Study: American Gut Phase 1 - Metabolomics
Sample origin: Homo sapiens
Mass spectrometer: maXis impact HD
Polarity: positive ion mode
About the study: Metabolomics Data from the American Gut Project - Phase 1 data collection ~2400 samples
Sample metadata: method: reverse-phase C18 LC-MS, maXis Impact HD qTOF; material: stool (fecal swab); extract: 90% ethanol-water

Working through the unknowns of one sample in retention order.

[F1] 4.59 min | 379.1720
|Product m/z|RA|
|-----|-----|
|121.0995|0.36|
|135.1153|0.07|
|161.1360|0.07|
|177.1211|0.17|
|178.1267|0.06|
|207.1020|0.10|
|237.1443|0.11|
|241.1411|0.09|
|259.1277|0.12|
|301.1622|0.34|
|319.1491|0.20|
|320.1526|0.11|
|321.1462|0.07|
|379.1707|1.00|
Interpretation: Ion formula probably C18H28NaO7+.
Assigned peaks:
  379.1707 C18H28NaO7+ precursor
  319.1491 C16H24NaO5+
  259.1277 C14H20NaO3+
  237.1443 C12H22NaO3+
  135.1153 C10H15+
  121.0995 C9H13+

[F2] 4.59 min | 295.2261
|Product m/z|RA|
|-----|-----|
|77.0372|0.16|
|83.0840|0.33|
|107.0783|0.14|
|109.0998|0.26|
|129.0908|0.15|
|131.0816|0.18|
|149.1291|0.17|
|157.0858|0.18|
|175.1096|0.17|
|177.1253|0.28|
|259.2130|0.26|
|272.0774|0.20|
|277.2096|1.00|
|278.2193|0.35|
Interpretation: Composition C18H31O3+; not identified further. Some main peaks are unassigned, so the spectrum may be mixed.

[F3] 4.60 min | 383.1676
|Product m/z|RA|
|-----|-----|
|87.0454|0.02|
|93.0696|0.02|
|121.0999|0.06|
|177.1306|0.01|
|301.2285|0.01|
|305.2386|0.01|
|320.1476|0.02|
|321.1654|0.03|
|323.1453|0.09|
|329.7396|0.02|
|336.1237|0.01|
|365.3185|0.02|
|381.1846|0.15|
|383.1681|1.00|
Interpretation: Ion formula probably C17H28NaO8+.

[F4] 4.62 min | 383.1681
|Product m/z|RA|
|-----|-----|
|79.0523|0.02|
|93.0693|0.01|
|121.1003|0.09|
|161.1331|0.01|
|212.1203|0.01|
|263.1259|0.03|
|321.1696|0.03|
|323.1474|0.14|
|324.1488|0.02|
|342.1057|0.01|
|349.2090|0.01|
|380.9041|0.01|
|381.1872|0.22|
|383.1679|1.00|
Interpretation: Ion formula probably C17H28NaO8+. A better scan would help confirm this.

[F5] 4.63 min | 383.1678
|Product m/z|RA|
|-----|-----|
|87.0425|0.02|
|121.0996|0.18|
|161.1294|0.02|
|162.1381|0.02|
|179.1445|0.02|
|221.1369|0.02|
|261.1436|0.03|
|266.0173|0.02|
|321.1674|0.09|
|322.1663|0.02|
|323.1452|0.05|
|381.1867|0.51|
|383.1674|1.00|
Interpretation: Likely formula C17H28O8 ([M+Na]+, ion C17H28NaO8+).

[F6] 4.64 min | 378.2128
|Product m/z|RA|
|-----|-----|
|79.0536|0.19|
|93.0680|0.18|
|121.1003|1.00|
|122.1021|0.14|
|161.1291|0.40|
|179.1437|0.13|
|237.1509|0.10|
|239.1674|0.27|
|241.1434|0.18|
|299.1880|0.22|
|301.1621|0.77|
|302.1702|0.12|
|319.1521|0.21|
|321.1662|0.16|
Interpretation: Ion formula probably C17H32NO8+. A better scan would help confirm this.
Assigned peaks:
  301.1621 C15H25O6+
  241.1434 C13H21O4+
  121.1003 C9H13+
  79.0536 C6H7+

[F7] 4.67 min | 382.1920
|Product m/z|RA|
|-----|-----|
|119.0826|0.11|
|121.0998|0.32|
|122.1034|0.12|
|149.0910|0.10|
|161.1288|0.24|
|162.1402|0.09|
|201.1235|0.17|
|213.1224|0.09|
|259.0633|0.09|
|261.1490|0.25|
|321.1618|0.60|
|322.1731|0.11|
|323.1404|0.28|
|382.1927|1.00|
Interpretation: Ion formula probably C18H30NaO7+. The selected precursor is its M+1 isotope peak.

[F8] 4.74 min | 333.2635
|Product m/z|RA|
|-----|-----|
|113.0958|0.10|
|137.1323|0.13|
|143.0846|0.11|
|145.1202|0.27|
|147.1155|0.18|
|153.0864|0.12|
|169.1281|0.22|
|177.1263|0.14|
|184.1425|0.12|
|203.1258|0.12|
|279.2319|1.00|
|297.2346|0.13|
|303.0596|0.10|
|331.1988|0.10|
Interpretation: Ion formula probably C18H37O5+.
Chance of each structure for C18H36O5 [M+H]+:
  Isophloionolic acid, O=C(O)CCCCCCCC(O)C(O)CCCCCCCCO (14%)
  9,10,12-trihydroxyoctadecanoic acid, CCCCCCC(O)CC(O)C(O)CCCCCCCC(=O)O (11%)
  9,10,13-trihydroxystearic acid, CCCCCC(O)CCC(O)C(O)CCCCCCCC(=O)O (9%)
  11,12,13-trihydroxyoctadecanoic acid, CCCCCC(O)C(O)C(O)CCCCCCCCCC(=O)O (4%)
  9,10,14-trihydroxyoctadecanoic acid, CCCCC(O)CCCC(O)C(O)CCCCCCCC(=O)O (4%)
  something else (58%)
Assigned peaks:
  279.2319 C18H31O2+
  203.1258 C10H19O4+
  177.1263 C12H17O+
  147.1155 C11H15+
  143.0846 C11H11+
  137.1323 C10H17+
  113.0958 C7H13O+

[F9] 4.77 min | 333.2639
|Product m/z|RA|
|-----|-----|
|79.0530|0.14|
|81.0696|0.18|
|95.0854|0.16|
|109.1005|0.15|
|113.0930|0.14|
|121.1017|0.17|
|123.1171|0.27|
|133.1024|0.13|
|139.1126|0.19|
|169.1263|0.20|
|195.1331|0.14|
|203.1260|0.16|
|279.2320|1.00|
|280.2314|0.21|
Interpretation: Ion formula probably C18H37O5+.
Chance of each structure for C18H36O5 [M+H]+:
  Isophloionolic acid, O=C(O)CCCCCCCC(O)C(O)CCCCCCCCO (6%)
  9,10,12-trihydroxyoctadecanoic acid, CCCCCCC(O)CC(O)C(O)CCCCCCCC(=O)O (6%)
  9,10,13-trihydroxystearic acid, CCCCCC(O)CCC(O)C(O)CCCCCCCC(=O)O (5%)
  something else (83%)
Assigned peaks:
  279.2320 C18H31O2+
  203.1260 C10H19O4+
  123.1171 C9H15+
  109.1005 C8H13+
  95.0854 C7H11+
  81.0696 C6H9+
  79.0530 C6H7+

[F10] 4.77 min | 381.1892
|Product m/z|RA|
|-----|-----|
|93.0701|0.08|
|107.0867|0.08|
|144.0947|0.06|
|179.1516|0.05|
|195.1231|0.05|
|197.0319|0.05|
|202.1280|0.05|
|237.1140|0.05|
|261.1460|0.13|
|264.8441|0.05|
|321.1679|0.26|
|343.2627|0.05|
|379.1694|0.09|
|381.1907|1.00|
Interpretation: Losses from the precursor: C2H4O2 to 321.1679. Fragments with one fitting formula: 93.0701 C7H9+. No formula scored well. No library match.

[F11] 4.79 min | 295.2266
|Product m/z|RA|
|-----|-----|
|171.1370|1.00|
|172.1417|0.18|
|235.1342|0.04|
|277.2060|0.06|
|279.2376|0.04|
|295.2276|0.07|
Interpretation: Ion formula probably C18H31O3+.
Chance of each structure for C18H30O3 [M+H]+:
  CC1(C)CC(COCC2CCC3(C)OC3C2)C2(C)OC2C1 (10%)
  juvenile hormone I, CCC(=CCCC(C)=CC(=O)OC)CCC1OC1(C)CC (4%)
  CCC1CC(CC)C(C(=O)OCOC2CC3CCC2C3)C1 (4%)
  something else (82%)
Assigned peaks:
  295.2276 C18H31O3+ precursor
  171.1370 C10H19O2+

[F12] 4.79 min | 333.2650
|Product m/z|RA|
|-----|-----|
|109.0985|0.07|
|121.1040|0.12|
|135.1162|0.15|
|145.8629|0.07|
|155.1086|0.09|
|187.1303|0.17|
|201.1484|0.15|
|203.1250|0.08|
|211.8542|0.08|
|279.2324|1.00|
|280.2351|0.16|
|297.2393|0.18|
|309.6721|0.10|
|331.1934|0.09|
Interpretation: Composition C18H37O5+; not identified further. A better scan would help confirm this.

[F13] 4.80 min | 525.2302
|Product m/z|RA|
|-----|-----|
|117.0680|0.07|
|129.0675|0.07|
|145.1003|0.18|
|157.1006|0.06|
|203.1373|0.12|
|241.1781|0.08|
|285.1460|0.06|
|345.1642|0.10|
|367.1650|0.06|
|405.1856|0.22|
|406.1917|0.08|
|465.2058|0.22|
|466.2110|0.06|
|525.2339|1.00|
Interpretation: Losses from the precursor: C2H4O2 to 465.2058, C6H12O6 to 345.1642. Fragments with one fitting formula: 157.1006 C12H13+, 145.1003 C11H13+. Tentative formulas, best first: C31H30FN4O3+ (score 0.09, explains 87%). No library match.

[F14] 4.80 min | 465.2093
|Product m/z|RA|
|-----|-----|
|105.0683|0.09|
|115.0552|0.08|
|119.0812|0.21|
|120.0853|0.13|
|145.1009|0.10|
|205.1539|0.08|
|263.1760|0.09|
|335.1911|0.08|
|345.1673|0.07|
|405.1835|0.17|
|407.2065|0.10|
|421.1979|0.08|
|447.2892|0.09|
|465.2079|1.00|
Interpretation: Ion formula probably C22H34NaO9+. A better scan would help confirm this.

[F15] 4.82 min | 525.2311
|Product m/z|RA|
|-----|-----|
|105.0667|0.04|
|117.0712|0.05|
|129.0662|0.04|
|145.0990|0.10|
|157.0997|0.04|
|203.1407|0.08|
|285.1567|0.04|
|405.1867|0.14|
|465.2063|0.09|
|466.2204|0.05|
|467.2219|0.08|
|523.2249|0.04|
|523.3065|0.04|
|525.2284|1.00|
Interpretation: Ion formula probably C24H38NaO11+.

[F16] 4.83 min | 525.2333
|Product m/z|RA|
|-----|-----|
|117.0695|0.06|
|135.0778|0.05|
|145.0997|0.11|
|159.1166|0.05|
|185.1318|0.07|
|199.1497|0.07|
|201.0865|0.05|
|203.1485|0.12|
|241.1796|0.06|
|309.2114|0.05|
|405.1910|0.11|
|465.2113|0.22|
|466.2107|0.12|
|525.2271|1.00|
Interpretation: Ion formula probably C24H38NaO11+. A better scan would help confirm this.

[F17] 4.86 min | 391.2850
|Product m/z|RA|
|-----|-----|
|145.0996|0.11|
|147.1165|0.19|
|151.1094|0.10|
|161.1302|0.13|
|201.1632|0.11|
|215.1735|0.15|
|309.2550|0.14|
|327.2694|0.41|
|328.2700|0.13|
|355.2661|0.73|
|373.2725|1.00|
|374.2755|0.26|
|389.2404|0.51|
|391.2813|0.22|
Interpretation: Composition C24H39O4+; not identified further. A better scan would help confirm this.

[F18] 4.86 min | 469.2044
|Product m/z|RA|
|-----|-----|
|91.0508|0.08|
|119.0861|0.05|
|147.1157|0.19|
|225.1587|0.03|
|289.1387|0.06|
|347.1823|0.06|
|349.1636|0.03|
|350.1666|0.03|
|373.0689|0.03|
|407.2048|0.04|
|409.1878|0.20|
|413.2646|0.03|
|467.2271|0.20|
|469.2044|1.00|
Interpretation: Ion formula probably C21H34NaO10+.

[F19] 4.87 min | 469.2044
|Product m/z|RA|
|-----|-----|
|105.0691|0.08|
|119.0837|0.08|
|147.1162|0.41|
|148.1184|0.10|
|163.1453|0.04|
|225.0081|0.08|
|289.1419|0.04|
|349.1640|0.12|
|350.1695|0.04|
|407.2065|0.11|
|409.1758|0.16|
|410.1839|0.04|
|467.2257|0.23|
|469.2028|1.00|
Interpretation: Ion formula probably C21H34NaO10+. A better scan would help confirm this.

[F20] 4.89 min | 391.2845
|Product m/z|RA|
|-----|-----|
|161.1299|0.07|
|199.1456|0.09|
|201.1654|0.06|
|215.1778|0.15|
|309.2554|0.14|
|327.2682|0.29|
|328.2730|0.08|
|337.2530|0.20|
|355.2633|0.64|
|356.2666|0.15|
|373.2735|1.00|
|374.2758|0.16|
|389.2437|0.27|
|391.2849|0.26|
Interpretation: [M+H]+ of C24H38O4; best candidate, uncertain: 12-Ketolithocholic acid, CC(CCC(=O)O)C1CCC2C3CCC4CC(O)CCC4(C)C3CC(=O)C12C.
Chance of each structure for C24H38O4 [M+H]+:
  12-Ketolithocholic acid, CC(CCC(=O)O)C1CCC2C3CCC4CC(O)CCC4(C)C3CC(=O)C12C (58%)
  CC(CCC(=O)O)C1CCC2C3CCC4CCCCC4(C)C3C(=O)C(O)C12C (7%)
  3beta-Hydroxy-11-oxo-5beta-cholan-24-oic Acid, CC(CCC(=O)O)C1CCC2C3CCC4CC(O)CCC4(C)C3C(=O)CC12C (4%)
  3a,7k-chenodeoxy-cholic-acid, CC(CCC(=O)O)C1CCC2C3C(=O)CC4CC(O)CCC4(C)C3CCC12C (4%)
  7beta-Hydroxy-12-oxo-5beta-cholan-24-oic Acid, CC(CCC(=O)O)C1CCC2C3C(O)CC4CCCCC4(C)C3CC(=O)C12C (4%)
  something else (23%)
Assigned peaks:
  391.2849 C24H39O4+ precursor
  373.2735 C24H37O3+
  355.2633 C24H35O2+
  327.2682 C23H35O+
  309.2554 C23H33+
  215.1778 C16H23+

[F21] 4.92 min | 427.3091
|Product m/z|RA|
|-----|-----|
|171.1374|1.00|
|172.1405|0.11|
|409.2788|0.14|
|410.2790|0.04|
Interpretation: Fragments with one fitting formula: 171.1374 C10H19O2+. Tentative formulas, best first: C22H43N4O2S+ (score 0.23, explains 68%); C25H39N4O2+ (score 0.18, explains 68%). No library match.

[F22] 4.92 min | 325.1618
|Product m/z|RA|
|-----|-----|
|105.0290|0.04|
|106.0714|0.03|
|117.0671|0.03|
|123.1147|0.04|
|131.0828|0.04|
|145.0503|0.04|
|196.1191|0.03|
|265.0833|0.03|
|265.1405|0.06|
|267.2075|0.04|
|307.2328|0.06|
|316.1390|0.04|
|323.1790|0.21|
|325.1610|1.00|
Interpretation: Ion formula probably C15H26NaO6+. A better scan would help confirm this.

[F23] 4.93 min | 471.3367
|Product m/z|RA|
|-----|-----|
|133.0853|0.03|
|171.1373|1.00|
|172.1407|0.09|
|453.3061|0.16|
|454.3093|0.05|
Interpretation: Tentative formulas, best first: C24H47N4O3S+ (score 0.19, explains 65%). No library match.

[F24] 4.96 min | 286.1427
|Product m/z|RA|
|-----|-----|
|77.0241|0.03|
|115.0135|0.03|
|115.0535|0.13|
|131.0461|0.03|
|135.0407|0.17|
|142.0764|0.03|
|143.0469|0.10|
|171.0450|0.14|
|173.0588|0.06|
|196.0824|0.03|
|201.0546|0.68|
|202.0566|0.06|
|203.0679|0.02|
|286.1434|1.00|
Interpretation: Composition C17H20NO3+; not identified further. A better scan would help confirm this.
Assigned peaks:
  286.1434 C17H20NO3+ precursor
  201.0546 C12H9O3+
  173.0588 C11H9O2+
  115.0535 C9H7+

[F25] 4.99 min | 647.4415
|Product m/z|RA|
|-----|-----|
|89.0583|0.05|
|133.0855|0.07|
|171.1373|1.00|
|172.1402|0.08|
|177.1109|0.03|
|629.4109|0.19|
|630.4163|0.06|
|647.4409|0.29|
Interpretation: Fragments with one fitting formula: 133.0855 C6H13O3+, 89.0583 C4H9O2+. No formula scored well. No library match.

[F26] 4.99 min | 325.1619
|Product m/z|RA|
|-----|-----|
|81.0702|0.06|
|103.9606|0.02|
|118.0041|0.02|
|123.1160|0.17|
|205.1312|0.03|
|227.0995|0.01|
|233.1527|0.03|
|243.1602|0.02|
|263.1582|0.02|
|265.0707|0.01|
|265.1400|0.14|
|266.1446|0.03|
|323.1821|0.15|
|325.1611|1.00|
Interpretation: Ion formula probably C15H26NaO6+. A better scan would help confirm this.
Assigned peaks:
  325.1611 C15H26NaO6+ precursor
  265.1400 C13H22NaO4+
  233.1527 C15H21O2+
  123.1160 C9H15+
  81.0702 C6H9+

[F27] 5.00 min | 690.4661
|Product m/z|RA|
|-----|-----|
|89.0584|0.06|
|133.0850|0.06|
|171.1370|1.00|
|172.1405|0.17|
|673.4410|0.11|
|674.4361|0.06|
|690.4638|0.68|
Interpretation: [M+NH4]+ of C32H64O14, probably CCCCCCCC(=O)OCCOCCOCCOCCOCCOCCOCCOCCOCCOCCOCCOCCO. Likely class: Fatty Acyls.
Chance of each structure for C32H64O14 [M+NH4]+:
  CCCCCCCC(=O)OCCOCCOCCOCCOCCOCCOCCOCCOCCOCCOCCOCCO (77%)
  something else (23%)
Assigned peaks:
  690.4638 C32H68NO14+ precursor
  171.1370 C10H19O2+
  133.0850 C6H13O3+
  89.0584 C4H9O2+

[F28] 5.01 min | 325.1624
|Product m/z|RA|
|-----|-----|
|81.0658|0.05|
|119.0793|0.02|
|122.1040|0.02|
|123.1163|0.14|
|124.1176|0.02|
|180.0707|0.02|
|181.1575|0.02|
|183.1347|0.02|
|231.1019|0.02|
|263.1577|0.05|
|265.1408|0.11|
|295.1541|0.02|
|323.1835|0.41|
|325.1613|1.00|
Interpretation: Ion formula probably C15H26NaO6+. A better scan would help confirm this.

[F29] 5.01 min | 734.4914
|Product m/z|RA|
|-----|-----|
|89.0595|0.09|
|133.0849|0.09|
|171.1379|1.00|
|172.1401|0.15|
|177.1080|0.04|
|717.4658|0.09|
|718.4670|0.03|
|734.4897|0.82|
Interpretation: [M+NH4]+ of C34H68O15, probably CCCCCCCC(=O)OCCOCCOCCOCCOCCOCCOCCOCCOCCOCCOCCOCCOCCO.
Chance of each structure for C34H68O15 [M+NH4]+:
  CCCCCCCC(=O)OCCOCCOCCOCCOCCOCCOCCOCCOCCOCCOCCOCCOCCO (74%)
  CCCCC(CC)C(=O)OCCOCCOCCOCCOCCOCCOCCOCCOCCOCCOCCOCCOCCO (4%)
  something else (22%)
Assigned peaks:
  734.4897 C34H72NO15+ precursor
  171.1379 C10H19O2+
  133.0849 C6H13O3+
  89.0595 C4H9O2+
